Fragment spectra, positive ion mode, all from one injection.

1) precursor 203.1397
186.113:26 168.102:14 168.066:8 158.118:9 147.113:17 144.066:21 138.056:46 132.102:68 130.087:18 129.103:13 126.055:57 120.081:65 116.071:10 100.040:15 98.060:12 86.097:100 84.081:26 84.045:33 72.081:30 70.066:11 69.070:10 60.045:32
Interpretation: Likely formula C9H18N2O3 ([M+H]+, ion C9H19N2O3+). Class: Carboxylic acids and derivatives. RT 55 s.
Candidates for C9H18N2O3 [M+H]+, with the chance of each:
2-(3-aminopropanoylamino)-3-methylpentanoic acid, CCC(C)C(NC(=O)CCN)C(=O)O: 0.10
none of these: 0.90
Peak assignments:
m/z 186.113 C9H16NO3+ (loss of NH3)
m/z 168.102 C9H14NO2+ (loss of H2O + NH3)
m/z 158.118 C8H16NO2+ (loss of CH3NO)
m/z 147.113 C6H15N2O2+ (loss of C3H4O)
m/z 144.066 C6H10NO3+ (loss of C3H9N)
m/z 132.102 C6H14NO2+ (loss of C3H5NO)
m/z 130.087 C6H12NO2+ (loss of C3H7NO)
m/z 129.103 C6H13N2O+ (loss of C3H6O2)
m/z 126.055 C6H8NO2+ (loss of C3H11NO)
m/z 120.081 C8H10N+ (loss of CH9NO3)
m/z 116.071 C5H10NO2+ (loss of C4H9NO)
m/z 100.040 C4H6NO2+
m/z 98.060 C5H8NO+
m/z 86.097 C5H12N+
m/z 84.081 C5H10N+
m/z 84.045 C4H6NO+
m/z 72.081 C4H10N+
m/z 70.066 C4H8N+
m/z 69.070 C5H9+
m/z 60.045 C2H6NO+

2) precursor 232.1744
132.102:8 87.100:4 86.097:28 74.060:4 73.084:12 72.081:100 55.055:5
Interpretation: [M+H]+ of C11H22N2O3; a weak lead is H-Ile-Val-OH, CCC(C)C(N)C(=O)NC(C(=O)O)C(C)C or something close to it. The selected precursor is its M+1 isotope peak. RT 56 s.

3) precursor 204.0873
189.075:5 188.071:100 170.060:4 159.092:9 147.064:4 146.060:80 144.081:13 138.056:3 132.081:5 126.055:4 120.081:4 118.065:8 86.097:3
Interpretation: Ion formula C8H14NO5+; adduct and structure open. This scan alone may not settle the call. Much of the strong signal is not assigned to this ion. RT 61 s.

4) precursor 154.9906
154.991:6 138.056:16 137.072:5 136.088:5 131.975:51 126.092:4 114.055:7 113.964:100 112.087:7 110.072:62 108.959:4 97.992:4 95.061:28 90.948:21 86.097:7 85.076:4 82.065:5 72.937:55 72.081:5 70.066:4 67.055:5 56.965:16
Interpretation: Likely iron adduct ion: FeC4H7N2O+. RT 63 s.

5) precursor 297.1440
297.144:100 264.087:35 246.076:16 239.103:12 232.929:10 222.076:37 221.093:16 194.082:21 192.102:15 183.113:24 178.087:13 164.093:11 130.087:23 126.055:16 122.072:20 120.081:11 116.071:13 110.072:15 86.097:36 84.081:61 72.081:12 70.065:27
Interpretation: Best ion formula, uncertain: C14H21N2O5+. This ion alone may not settle the call. RT 63 s.
Peak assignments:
m/z 297.144 C14H21N2O5+ precursor
m/z 239.103 C11H15N2O4+ (loss of C3H6O)
m/z 222.076 C11H12NO4+ (loss of C3H9NO)
m/z 221.093 C11H13N2O3+ (loss of C3H8O2)
m/z 194.082 C10H12NO3+
m/z 192.102 C11H14NO2+
m/z 183.113 C9H15N2O2+
m/z 178.087 C10H12NO2+
m/z 130.087 C6H12NO2+
m/z 126.055 C6H8NO2+
m/z 120.081 C8H10N+
m/z 116.071 C5H10NO2+
m/z 86.097 C5H12N+
m/z 84.081 C5H10N+
m/z 72.081 C4H10N+
m/z 70.065 C4H8N+

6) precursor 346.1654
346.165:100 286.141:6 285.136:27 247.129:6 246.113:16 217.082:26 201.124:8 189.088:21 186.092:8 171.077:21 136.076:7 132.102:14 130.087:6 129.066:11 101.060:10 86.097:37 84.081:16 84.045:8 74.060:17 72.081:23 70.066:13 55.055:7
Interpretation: Fragments with one fitting formula: 171.077 C7H11N2O3+, 136.076 C8H10NO+, 132.102 C6H14NO2+, 130.087 C6H12NO2+, 129.066 C5H9N2O2+, 101.060 C5H9O2+, 86.097 C5H12N+, 84.081 C5H10N+, 84.045 C4H6NO+, 74.060 C3H8NO+, 72.081 C4H10N+, 70.066 C4H8N+, 55.055 C4H7+. Often a marker: 136.076 (tyrosine immonium), 86.097 (leucine or isoleucine immonium), 84.081 (lysine or pipecolate immonium); isomers are possible. RT 67 s.

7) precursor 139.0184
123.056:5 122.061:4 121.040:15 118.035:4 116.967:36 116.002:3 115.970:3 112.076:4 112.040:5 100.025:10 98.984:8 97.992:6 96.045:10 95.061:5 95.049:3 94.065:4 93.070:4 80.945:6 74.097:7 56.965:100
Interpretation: Likely calcium adduct ion: CaC4H7N2O+. RT 68 s.

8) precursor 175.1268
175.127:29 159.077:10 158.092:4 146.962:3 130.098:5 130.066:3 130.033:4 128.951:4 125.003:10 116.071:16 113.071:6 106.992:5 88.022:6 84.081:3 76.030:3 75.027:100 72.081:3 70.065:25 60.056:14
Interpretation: Best ion formula, uncertain: C8H19N2S+. RT 69 s.
Peak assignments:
m/z 175.127 C8H19N2S+ precursor
m/z 88.022 C3H6NS+ (loss of C5H13N)
m/z 75.027 C3H7S+
m/z 70.065 C4H8N+

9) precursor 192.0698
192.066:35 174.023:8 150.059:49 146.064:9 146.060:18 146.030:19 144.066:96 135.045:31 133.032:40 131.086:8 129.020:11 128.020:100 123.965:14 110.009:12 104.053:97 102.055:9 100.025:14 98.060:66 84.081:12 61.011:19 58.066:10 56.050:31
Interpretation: [M+H]+ of C7H13NO3S, probably N-acetyl-dl-methionine, CSCCC(NC(C)=O)C(=O)O. Class: Carboxylic acids and derivatives. RT 70 s.
Candidates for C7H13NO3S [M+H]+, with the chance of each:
N-acetyl-dl-methionine, CSCCC(NC(C)=O)C(=O)O: 0.86
none of these: 0.14
Peak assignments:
m/z 150.059 C5H12NO2S+ (loss of C2H2O)
m/z 146.064 C6H12NOS+ (loss of CH2O2)
m/z 144.066 C6H10NO3+ (loss of CH4S)
m/z 133.032 C5H9O2S+ (piece *C(CCSC)C(=O)O)
m/z 104.053 C4H10NS+ (loss of C3H4O3)
m/z 102.055 C4H8NO2+ (loss of C3H6OS)
m/z 98.060 C5H8NO+ (loss of C2H6O2S)
m/z 84.081 C5H10N+
m/z 61.011 C2H5S+
m/z 58.066 C3H8N+
m/z 56.050 C3H6N+

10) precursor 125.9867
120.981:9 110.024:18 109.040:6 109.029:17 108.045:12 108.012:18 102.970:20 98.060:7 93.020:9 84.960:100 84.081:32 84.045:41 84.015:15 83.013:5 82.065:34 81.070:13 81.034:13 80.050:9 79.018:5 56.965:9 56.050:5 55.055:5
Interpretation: Fragments with one fitting formula: 79.018 C5H3O+. RT 71 s.

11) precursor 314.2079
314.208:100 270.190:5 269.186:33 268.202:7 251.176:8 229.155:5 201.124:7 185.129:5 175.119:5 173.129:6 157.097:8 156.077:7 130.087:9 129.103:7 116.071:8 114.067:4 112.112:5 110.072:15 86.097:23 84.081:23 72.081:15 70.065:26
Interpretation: Best ion formula, uncertain: C15H28N3O4+. RT 71 s.
Peak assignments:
m/z 314.208 C15H28N3O4+ precursor
m/z 269.186 C14H25N2O3+ (loss of CH3NO)
m/z 268.202 C14H26N3O2+ (loss of CH2O2)
m/z 251.176 C14H23N2O2+ (loss of CH5NO2)
m/z 229.155 C11H21N2O3+ (loss of C4H7NO)
m/z 201.124 C9H17N2O3+
m/z 185.129 C9H17N2O2+
m/z 173.129 C8H17N2O2+
m/z 157.097 C7H13N2O2+
m/z 156.077 C6H10N3O2+
m/z 130.087 C6H12NO2+
m/z 129.103 C6H13N2O+
m/z 116.071 C5H10NO2+
m/z 114.067 C4H8N3O+
m/z 112.112 C7H14N+
m/z 110.072 C5H8N3+
m/z 86.097 C5H12N+
m/z 84.081 C5H10N+
m/z 72.081 C4H10N+
m/z 70.065 C4H8N+

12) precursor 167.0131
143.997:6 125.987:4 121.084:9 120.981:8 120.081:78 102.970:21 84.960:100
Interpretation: Likely calcium adduct ion: CaC5H7N2O2+. RT 72 s.

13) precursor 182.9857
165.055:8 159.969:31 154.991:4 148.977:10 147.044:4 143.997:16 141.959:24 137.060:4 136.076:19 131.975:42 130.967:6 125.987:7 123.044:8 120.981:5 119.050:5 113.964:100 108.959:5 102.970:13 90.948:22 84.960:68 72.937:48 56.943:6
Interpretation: Reads as inorganic or metal-containing ion. RT 72 s.

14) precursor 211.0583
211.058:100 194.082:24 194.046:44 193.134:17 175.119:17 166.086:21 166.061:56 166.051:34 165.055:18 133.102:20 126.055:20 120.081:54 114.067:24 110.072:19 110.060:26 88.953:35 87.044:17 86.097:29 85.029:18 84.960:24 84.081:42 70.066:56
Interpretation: Fragments with one fitting formula: 114.067 C4H8N3O+, 87.044 C4H7O2+, 85.029 C4H5O2+. RT 74 s.

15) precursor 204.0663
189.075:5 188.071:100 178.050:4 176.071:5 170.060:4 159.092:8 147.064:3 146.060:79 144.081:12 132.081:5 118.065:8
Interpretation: Best ion formula, uncertain: C11H10NO3+. The call may need more than this one scan. RT 76 s.

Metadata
Organism: Mus musculus
Acquired on: Q-Exactive
This injection: material: feces
Project: assorted dataset
Accession: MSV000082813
